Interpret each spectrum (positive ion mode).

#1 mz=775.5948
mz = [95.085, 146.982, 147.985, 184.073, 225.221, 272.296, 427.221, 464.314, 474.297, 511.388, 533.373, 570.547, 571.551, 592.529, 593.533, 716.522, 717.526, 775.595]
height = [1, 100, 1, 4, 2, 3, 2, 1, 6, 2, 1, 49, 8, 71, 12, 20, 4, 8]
ion = ["", "", "", "C5H15NO4P+", "", "", "", "", "C24H45NO6P+", "", "", "", "", "C37H70NO4+ (loss of C5H14NO4P)", "", "C39H75NO8P+ (loss of C3H9N)", "", "precursor"]
ID: Tentative composition C42H84N2O8P+. Class: Glycerophospholipids. This scan alone may not settle the call. Confidence 0.80. RT 19.4 min.

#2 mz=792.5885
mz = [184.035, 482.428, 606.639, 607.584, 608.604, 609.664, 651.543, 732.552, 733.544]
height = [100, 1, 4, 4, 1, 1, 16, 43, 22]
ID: Tentative composition C46H83NO7P+. This scan alone may not settle the call. RT 19.5 min.

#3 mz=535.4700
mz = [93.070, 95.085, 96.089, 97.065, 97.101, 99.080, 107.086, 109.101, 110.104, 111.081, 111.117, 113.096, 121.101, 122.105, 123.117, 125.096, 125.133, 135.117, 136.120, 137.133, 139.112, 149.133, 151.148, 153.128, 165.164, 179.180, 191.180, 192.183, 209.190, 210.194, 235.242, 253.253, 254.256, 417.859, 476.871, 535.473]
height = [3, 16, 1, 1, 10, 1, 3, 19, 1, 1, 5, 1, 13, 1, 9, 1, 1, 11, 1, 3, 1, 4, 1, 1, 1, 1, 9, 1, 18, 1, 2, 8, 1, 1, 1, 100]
ion = ["C7H9+", "C7H11+", "", "C6H9O+", "C7H13+", "", "C8H11+", "C8H13+", "", "C7H11O+", "C8H15+", "", "C9H13+", "", "C9H15+", "", "C9H17+", "C10H15+", "", "C10H17+", "C9H15O+", "C11H17+", "C11H19+", "C10H17O+", "C12H21+", "", "C14H23+", "", "C14H25O+", "", "C17H31+", "C17H33O+", "", "", "", "precursor"]
ID: Tentative composition C34H63O4+. RT 18.0 min.

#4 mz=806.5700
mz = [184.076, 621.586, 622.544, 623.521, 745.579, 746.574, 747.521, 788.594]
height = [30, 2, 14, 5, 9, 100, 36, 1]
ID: Tentative composition C46H81NO8P+. RT 17.8 min.

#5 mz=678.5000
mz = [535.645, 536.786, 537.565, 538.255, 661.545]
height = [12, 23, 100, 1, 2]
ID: Reads as inorganic or metal-containing ion. This scan alone may not settle the call. Confidence 0.78. RT 18.1 min.

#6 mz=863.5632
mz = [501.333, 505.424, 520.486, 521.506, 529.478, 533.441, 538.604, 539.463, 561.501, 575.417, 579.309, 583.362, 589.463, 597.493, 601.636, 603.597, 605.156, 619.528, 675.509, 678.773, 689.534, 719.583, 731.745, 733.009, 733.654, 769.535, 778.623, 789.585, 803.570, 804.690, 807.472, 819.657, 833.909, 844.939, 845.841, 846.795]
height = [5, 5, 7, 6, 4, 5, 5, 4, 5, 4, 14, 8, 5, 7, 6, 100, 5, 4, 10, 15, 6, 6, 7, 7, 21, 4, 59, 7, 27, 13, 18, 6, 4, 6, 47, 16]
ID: Tentative composition C45H84O13P+. This scan alone may not settle the call. RT 17.3 min.

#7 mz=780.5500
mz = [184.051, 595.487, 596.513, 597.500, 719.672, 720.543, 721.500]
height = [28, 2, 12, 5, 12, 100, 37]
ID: Tentative composition C44H79NO8P+. RT 17.7 min.

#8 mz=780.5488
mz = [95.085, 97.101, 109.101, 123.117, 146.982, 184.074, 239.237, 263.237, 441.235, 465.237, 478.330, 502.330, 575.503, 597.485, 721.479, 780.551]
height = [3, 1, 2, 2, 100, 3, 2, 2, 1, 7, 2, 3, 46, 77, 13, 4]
ion = ["", "", "", "", "C2H5NaO4P+", "", "", "", "", "C23H39NaO6P+", "", "", "C37H67O4+", "", "C39H71NaO8P+ (loss of C3H9N)", "precursor"]
ID: C42H80NNaO8P+; most likely C42H80NO8P as [M+Na]+. No structure assigned. Class: Glycerophospholipids. Confidence 0.83. RT 19.1 min.

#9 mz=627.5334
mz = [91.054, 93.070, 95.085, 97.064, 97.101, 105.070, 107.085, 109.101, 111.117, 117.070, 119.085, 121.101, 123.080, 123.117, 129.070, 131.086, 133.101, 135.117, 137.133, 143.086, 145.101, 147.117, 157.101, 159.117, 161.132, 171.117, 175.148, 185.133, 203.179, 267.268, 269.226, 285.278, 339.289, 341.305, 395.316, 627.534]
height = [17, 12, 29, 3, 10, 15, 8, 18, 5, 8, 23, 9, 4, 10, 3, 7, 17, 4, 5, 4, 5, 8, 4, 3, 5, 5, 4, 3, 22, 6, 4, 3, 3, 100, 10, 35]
ion = ["C7H7+", "C7H9+", "C7H11+", "", "C7H13+", "C8H9+", "C8H11+", "C8H13+", "C8H15+", "C9H9+", "C9H11+", "C9H13+", "", "C9H15+", "", "C10H11+", "C10H13+", "C10H15+", "C10H17+", "C11H11+", "C11H13+", "C11H15+", "C12H13+", "", "C12H17+", "C13H15+", "", "", "C15H23+", "C18H35O+", "C20H29+", "", "", "C21H41O3+", "C24H43O4+", "precursor"]
ID: Tentative composition C41H71O4+. RT 17.4 min.

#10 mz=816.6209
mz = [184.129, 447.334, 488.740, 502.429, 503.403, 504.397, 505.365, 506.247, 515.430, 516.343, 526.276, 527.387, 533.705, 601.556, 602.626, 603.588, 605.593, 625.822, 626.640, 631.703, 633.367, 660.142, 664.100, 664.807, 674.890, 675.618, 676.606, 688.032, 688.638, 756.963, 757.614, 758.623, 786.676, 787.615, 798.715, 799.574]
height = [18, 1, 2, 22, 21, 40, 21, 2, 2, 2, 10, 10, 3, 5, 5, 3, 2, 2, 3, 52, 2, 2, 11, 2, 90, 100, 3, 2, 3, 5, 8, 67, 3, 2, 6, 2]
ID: Tentative composition C44H87N3O8P+. This ion alone may not settle the call. RT 19.2 min.

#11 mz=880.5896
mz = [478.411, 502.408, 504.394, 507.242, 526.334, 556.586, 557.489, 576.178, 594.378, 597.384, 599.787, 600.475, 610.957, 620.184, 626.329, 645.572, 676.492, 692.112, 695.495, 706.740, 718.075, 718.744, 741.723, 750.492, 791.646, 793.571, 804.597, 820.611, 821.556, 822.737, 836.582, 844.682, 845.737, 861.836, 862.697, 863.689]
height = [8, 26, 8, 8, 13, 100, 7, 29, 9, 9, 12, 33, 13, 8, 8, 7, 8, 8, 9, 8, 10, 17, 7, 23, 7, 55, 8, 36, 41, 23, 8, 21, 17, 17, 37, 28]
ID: Tentative composition C45H87NO13P+. This scan alone may not settle the call. RT 17.3 min.

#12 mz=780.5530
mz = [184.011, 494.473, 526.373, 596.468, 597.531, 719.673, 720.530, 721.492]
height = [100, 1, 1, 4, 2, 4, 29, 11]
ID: Tentative composition C44H79NO8P+. Some main peaks are unassigned, so the spectrum may be mixed. RT 17.2 min.

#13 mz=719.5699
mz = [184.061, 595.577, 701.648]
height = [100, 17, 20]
ion = ["C8H10NO4+", "C37H75N2O3+ (loss of C2H5O4P)", ""]
ID: Probably SM 34:1;O3, C39H79N2O7P, as [M+H]+. This scan alone may not settle the call. Confidence 0.74. RT 17.5 min.

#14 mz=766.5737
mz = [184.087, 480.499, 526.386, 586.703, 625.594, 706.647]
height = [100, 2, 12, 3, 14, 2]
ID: Tentative composition C44H81NO7P+. This scan alone may not settle the call. RT 19.8 min.

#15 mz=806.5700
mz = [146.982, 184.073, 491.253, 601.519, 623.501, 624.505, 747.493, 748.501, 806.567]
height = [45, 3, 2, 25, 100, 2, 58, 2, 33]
ion = ["C2H5NaO4P+", "", "", "C39H69O4+", "", "", "C41H73NaO8P+ (loss of C3H9N)", "", "precursor"]
ID: Tentative composition C44H82NNaO8P+. Class: Glycerophospholipids. Confidence 0.74. RT 19.6 min.

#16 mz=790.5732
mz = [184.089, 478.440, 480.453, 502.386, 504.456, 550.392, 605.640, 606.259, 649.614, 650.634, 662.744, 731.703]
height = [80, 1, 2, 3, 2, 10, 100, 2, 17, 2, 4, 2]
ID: Tentative composition C46H81NO7P+. This scan alone may not settle the call. Some main peaks are unassigned, so the spectrum may be mixed. RT 19.2 min.

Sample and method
Organism: Homo sapiens
Mass spectrometer: LTQ Velos ETD
Material: blood plasma
Method: LC-MS/MS lipidomics positive mode
Clinical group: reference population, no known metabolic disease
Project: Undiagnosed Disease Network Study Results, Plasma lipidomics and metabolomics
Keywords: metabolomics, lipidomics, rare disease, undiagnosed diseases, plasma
